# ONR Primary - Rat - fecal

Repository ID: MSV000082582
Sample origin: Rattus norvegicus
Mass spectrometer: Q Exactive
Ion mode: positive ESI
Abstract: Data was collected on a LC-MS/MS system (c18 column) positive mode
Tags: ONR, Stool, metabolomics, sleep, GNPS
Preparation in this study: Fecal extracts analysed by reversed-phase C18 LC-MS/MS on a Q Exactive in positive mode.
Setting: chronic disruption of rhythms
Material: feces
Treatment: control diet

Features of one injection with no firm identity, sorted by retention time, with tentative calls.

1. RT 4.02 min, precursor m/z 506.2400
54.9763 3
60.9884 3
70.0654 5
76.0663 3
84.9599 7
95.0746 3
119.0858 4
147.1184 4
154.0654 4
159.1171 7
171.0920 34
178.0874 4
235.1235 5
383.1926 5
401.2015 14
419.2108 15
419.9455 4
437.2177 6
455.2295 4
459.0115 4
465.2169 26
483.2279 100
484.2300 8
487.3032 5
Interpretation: By mass alone: 171.0920 C11H11N2+, 159.1171 C12H15+.

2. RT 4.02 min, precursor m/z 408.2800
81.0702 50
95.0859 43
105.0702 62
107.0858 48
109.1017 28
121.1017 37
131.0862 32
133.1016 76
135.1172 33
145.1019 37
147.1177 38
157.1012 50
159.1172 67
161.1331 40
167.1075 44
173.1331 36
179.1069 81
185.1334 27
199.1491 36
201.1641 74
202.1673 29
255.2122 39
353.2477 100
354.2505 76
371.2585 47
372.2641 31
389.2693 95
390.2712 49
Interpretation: Precursor loses H2O to 390.2712. By mass alone: 173.1331 C13H17+, 167.1075 C10H15O2+, 161.1331 C12H17+, 159.1172 C12H15+, 157.1012 C12H13+, 147.1177 C11H15+, 145.1019 C11H13+, 135.1172 C10H15+, 133.1016 C10H13+, 131.0862 C10H11+, 121.1017 C9H13+, 109.1017 C8H13+, 107.0858 C8H11+, 105.0702 C8H9+, 95.0859 C7H11+, 81.0702 C6H9+.

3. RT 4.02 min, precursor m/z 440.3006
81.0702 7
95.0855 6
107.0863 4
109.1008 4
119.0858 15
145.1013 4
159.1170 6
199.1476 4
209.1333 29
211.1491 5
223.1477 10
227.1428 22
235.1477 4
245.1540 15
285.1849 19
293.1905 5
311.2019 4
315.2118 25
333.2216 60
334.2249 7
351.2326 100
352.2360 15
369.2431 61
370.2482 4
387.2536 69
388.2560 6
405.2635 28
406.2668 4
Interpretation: C24H42NO6+; most likely C24H38O6 as [M+NH4]+. No structure assigned. Class: Steroids and steroid derivatives.
Peaks:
81.0702 = C6H9+
95.0855 = C7H11+
119.0858 = C9H11+
145.1013 = C11H13+
159.1170 = C12H15+
199.1476 = C15H19+
209.1333 = C16H17+
211.1491 = C16H19+
223.1477 = C17H19+
227.1428 = C16H19O+
235.1477 = C18H19+
293.1905 = C21H25O+
311.2019 = C21H27O2+
351.2326 = C24H31O2+
369.2431 = C24H33O3+
387.2536 = C24H35O4+
405.2635 = C24H37O5+
Ranked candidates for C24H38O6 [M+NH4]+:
CC(CCC(=O)O)C1CCC2C3C(=O)C(O)C4CC(O)CCC4(C)C3CC(O)C12C, p=0.15
CC(CCC(=O)O)C1CCC2C3C(O)CC4CC(O)CCC4(C)C3C(=O)C(O)C12C, p=0.11
CC(CCC(=O)O)C1CCC2C3C(O)CC4CC(=O)C(O)CC4(C)C3CC(O)C12C, p=0.05
not listed, p=0.69

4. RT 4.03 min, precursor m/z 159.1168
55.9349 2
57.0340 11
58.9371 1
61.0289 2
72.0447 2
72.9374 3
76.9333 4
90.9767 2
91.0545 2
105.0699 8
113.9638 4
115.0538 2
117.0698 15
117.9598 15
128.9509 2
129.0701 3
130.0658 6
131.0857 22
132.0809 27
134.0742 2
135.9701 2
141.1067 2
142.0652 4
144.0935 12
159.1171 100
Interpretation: Ion formula C12H15+; adduct and structure open. This scan alone may not settle the call.

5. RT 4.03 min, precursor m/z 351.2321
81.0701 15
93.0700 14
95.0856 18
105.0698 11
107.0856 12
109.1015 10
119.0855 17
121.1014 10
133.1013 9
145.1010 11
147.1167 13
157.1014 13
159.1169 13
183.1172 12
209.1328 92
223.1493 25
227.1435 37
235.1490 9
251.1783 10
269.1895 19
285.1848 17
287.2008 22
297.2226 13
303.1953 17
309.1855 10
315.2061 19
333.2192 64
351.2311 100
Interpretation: Tentative composition C24H31O2+.
Peaks:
81.0701 = C6H9+
93.0700 = C7H9+
95.0856 = C7H11+
105.0698 = C8H9+
107.0856 = C8H11+
109.1015 = C8H13+
119.0855 = C9H11+
121.1014 = C9H13+
133.1013 = C10H13+
145.1010 = C11H13+
147.1167 = C11H15+
157.1014 = C12H13+
159.1169 = C12H15+
183.1172 = C14H15+
209.1328 = C16H17+
223.1493 = C17H19+
227.1435 = C16H19O+
235.1490 = C18H19+
269.1895 = C19H25O+
285.1848 = C19H25O2+
287.2008 = C19H27O2+
297.2226 = C21H29O+
309.1855 = C21H25O2+
351.2311 = C24H31O2+ (precursor)
Ranked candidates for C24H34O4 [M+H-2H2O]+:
12alpha-hydroxy-3-oxochola-4,6-dien-24-oate, CC(CCC(=O)O)C1CCC2C3C=CC4=CC(=O)CCC4(C)C3CC(O)C12C, p=0.14
not listed, p=0.86

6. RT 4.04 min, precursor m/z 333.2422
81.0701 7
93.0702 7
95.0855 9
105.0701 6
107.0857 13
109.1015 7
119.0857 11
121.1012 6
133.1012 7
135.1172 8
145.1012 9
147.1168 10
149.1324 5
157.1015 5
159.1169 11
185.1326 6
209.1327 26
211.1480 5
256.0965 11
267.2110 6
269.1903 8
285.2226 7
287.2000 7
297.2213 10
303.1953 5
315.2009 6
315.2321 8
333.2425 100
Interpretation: Ion formula C21H33O3+; adduct and structure open.
Peaks:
81.0701 = C6H9+
93.0702 = C7H9+
95.0855 = C7H11+
105.0701 = C8H9+
107.0857 = C8H11+
109.1015 = C8H13+
119.0857 = C9H11+
121.1012 = C9H13+
133.1012 = C10H13+
135.1172 = C10H15+
145.1012 = C11H13+
147.1168 = C11H15+
149.1324 = C11H17+
157.1015 = C12H13+
159.1169 = C12H15+
185.1326 = C14H17+
267.2110 = C20H27+
269.1903 = C19H25O+
285.2226 = C20H29O+
287.2000 = C19H27O2+
297.2213 = C21H29O+
303.1953 = C19H27O3+
315.2321 = C21H31O2+
333.2425 = C21H33O3+ (precursor)

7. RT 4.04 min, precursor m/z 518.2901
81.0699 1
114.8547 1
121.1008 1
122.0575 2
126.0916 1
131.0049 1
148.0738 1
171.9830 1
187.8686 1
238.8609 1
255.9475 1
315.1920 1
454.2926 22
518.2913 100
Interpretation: Tentative composition C27H45NNaO5S+. This scan alone may not settle the call.
Peaks:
81.0699 = C6H9+
122.0575 = C5H9NNaO+
126.0916 = C7H12NO+
148.0738 = C7H11NNaO+
315.1920 = C18H28NaO3+
454.2926 = C26H41NNaO4+
518.2913 = C27H45NNaO5S+ (precursor)

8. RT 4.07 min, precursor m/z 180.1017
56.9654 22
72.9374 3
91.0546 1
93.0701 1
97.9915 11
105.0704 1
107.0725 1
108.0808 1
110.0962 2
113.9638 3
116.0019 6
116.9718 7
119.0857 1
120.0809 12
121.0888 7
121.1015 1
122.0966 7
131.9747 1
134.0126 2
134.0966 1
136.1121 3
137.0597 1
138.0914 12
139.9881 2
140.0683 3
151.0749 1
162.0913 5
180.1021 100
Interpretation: Ion formula C10H14NO2+; adduct and structure open. May be an in-source fragment.

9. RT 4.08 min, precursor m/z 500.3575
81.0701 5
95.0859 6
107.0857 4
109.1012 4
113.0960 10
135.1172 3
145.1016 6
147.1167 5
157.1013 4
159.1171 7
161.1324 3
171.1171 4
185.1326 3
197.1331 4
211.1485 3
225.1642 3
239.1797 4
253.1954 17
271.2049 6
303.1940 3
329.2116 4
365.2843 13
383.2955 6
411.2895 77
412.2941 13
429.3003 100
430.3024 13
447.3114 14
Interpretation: Tentatively CC(CCC(=O)C(O)C(O)CO)C1CCC2C3C(O)CC4CC(O)CCC4(C)C3CC(O)C12C or a related isomer (C27H46O7, [M+NH4]+).
Peaks:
81.0701 = C6H9+
95.0859 = C7H11+
113.0960 = C7H13O+
145.1016 = C11H13+
147.1167 = C11H15+
159.1171 = C12H15+
171.1171 = C13H15+
239.1797 = C18H23+
253.1954 = C19H25+
271.2049 = C19H27O+
365.2843 = C26H37O+
383.2955 = C26H39O2+
411.2895 = C27H39O3+
429.3003 = C27H41O4+
447.3114 = C27H43O5+

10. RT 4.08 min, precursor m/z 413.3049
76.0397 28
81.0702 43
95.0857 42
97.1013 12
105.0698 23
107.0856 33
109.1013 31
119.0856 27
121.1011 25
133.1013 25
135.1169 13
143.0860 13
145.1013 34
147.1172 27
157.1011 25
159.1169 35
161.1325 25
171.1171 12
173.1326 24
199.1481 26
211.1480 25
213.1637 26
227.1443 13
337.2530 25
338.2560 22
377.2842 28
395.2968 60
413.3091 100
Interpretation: Precursor loses 2 H2O to 377.2842. By mass alone: 173.1326 C13H17+, 171.1171 C13H15+, 161.1325 C12H17+, 159.1169 C12H15+, 157.1011 C12H13+, 147.1172 C11H15+, 145.1013 C11H13+, 143.0860 C11H11+, 135.1169 C10H15+, 133.1013 C10H13+, 121.1011 C9H13+, 119.0856 C9H11+, 109.1013 C8H13+, 107.0856 C8H11+, 105.0698 C8H9+, 97.1013 C7H13+, 95.0857 C7H11+, 81.0702 C6H9+, 76.0397 C2H6NO2+.

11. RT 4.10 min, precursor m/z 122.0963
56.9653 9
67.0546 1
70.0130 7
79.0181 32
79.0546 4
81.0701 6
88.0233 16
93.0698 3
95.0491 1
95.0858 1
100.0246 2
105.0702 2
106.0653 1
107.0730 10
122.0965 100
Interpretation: C8H12N+; most likely C8H11N as [M+H]+. No structure assigned.

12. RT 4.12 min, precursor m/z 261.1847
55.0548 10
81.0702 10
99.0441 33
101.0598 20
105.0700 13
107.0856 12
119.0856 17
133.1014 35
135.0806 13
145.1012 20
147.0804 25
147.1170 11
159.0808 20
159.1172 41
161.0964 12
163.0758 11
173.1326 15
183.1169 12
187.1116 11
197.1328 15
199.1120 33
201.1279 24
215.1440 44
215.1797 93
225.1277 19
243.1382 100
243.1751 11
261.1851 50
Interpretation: C17H25O2+; most likely C17H24O2 as [M+H]+. No structure assigned.
Peaks:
55.0548 = C4H7+
81.0702 = C6H9+
99.0441 = C5H7O2+
101.0598 = C5H9O2+
105.0700 = C8H9+
107.0856 = C8H11+
119.0856 = C9H11+
133.1014 = C10H13+
135.0806 = C9H11O+
145.1012 = C11H13+
147.0804 = C10H11O+
147.1170 = C11H15+
159.0808 = C11H11O+
159.1172 = C12H15+
161.0964 = C11H13O+
163.0758 = C10H11O2+
173.1326 = C13H17+
183.1169 = C14H15+
187.1116 = C13H15O+
197.1328 = C15H17+
199.1120 = C14H15O+
201.1279 = C14H17O+
215.1440 = C15H19O+
215.1797 = C16H23+
243.1751 = C17H23O+
261.1851 = C17H25O2+ (precursor)

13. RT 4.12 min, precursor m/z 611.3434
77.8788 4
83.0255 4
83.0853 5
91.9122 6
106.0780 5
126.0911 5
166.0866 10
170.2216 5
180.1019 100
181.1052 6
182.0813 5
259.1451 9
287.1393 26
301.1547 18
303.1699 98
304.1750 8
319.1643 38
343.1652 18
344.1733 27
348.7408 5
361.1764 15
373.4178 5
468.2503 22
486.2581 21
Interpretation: C33H47N4O7+; most likely C33H46N4O7 as [M+H]+. No structure assigned. Class: Tetrapyrroles and derivatives.
Peaks:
83.0853 = C6H11+
126.0911 = C7H12NO+
166.0866 = C9H12NO2+
180.1019 = C10H14NO2+
182.0813 = C9H12NO3+
259.1451 = C15H19N2O2+
287.1393 = C16H19N2O3+
301.1547 = C17H21N2O3+
303.1699 = C17H23N2O3+
319.1643 = C17H23N2O4+
343.1652 = C19H23N2O4+
344.1733 = C19H24N2O4+•
361.1764 = C19H25N2O5+
468.2503 = C26H34N3O5+

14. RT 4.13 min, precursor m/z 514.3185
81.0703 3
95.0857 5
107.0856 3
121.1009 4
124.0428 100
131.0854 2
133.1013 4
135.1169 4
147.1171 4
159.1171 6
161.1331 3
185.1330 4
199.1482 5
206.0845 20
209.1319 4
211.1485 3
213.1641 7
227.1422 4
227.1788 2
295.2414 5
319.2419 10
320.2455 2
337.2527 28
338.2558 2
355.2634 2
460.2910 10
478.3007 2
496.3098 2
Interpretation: Tentatively CC(CCC(=O)NCCS(C)(=O)=O)C1CCC2C3C(O)CC4CC(O)CCC4(C)C3CC(O)C12C or a related isomer (C27H47NO6S, [M+H]+). Class: Steroids and steroid derivatives.
Peaks:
95.0857 = C7H11+
124.0428 = C3H10NO2S+
133.1013 = C10H13+
135.1169 = C10H15+
147.1171 = C11H15+
159.1171 = C12H15+
185.1330 = C14H17+
199.1482 = C15H19+
206.0845 = C8H16NO3S+
209.1319 = C16H17+
213.1641 = C16H21+
319.2419 = C24H31+
337.2527 = C24H33O+
Ranked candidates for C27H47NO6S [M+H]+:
CC(CCC(=O)NCCS(C)(=O)=O)C1CCC2C3C(O)CC4CC(O)CCC4(C)C3CC(O)C12C, p=0.25
CC(CCC(=O)NCCS(C)(=O)=O)C1CCC2C3C(O)C(O)C4CC(O)CCC4(C)C3CCC12C (in silico), p=0.06
not listed, p=0.69

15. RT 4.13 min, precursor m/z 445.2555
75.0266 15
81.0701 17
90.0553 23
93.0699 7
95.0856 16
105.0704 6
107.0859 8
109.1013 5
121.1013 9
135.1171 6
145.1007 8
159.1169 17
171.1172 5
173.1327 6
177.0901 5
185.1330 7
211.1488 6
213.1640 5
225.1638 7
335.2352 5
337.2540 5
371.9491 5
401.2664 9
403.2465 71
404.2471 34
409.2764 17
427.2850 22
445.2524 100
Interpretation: Precursor loses C2H2O to 403.2465, CO2 to 401.2664. By mass alone: 173.1327 C13H17+, 171.1172 C13H15+, 159.1169 C12H15+, 145.1007 C11H13+, 135.1171 C10H15+, 121.1013 C9H13+, 109.1013 C8H13+, 107.0859 C8H11+, 105.0704 C8H9+, 95.0856 C7H11+, 93.0699 C7H9+, 90.0553 C3H8NO2+, 81.0701 C6H9+.

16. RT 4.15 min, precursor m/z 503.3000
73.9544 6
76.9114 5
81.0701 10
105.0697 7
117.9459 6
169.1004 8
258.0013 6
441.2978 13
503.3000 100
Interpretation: Tentative composition C27H44NaO7+. This scan alone may not settle the call.
Peaks:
81.0701 = C6H9+
105.0697 = C8H9+
169.1004 = C13H13+
441.2978 = C26H42NaO4+
503.3000 = C27H44NaO7+ (precursor)

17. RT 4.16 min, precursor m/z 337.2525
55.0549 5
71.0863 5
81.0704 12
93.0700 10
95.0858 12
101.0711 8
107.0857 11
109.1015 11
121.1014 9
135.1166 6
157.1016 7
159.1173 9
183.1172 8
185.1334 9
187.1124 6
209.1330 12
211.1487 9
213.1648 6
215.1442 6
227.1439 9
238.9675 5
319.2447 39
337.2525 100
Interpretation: Tentative composition C24H33O+. This scan alone may not settle the call.
Peaks:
55.0549 = C4H7+
71.0863 = C5H11+
81.0704 = C6H9+
93.0700 = C7H9+
95.0858 = C7H11+
107.0857 = C8H11+
109.1015 = C8H13+
121.1014 = C9H13+
135.1166 = C10H15+
157.1016 = C12H13+
159.1173 = C12H15+
183.1172 = C14H15+
185.1334 = C14H17+
187.1124 = C13H15O+
209.1330 = C16H17+
211.1487 = C16H19+
213.1648 = C16H21+
215.1442 = C15H19O+
227.1439 = C16H19O+
337.2525 = C24H33O+ (precursor)
Ranked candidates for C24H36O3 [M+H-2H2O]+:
CC(CCC(=O)O)C1CCC2C3C(=O)CC4CC=CCC4(C)C3CCC12C (in silico), p=0.12
CC(CCC=O)C1CCC2C3C(=O)CC4CC(=O)CCC4(C)C3CCC12C, p=0.03
not listed, p=0.85

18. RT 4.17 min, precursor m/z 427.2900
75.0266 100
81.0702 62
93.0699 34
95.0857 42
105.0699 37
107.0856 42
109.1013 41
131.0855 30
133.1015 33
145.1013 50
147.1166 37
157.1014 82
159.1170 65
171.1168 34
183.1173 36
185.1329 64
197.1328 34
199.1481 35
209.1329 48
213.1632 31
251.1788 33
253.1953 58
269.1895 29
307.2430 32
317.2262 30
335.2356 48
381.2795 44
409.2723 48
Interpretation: By mass alone: 171.1168 C13H15+, 159.1170 C12H15+, 157.1014 C12H13+, 147.1166 C11H15+, 145.1013 C11H13+, 133.1015 C10H13+, 131.0855 C10H11+, 109.1013 C8H13+, 107.0856 C8H11+, 105.0699 C8H9+, 95.0857 C7H11+, 93.0699 C7H9+, 81.0702 C6H9+.

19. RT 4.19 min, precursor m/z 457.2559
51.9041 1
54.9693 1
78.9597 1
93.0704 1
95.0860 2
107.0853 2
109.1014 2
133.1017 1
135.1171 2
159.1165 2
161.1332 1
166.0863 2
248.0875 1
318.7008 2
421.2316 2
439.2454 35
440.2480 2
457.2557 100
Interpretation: C25H38NaO6+; most likely C25H38O6 as [M+Na]+. No structure assigned. Class: Prenol lipids.
Peaks:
93.0704 = C7H9+
95.0860 = C7H11+
107.0853 = C8H11+
109.1014 = C8H13+
135.1171 = C10H15+
159.1165 = C12H15+
161.1332 = C12H17+
439.2454 = C25H36NaO5+
457.2557 = C25H38NaO6+ (precursor)
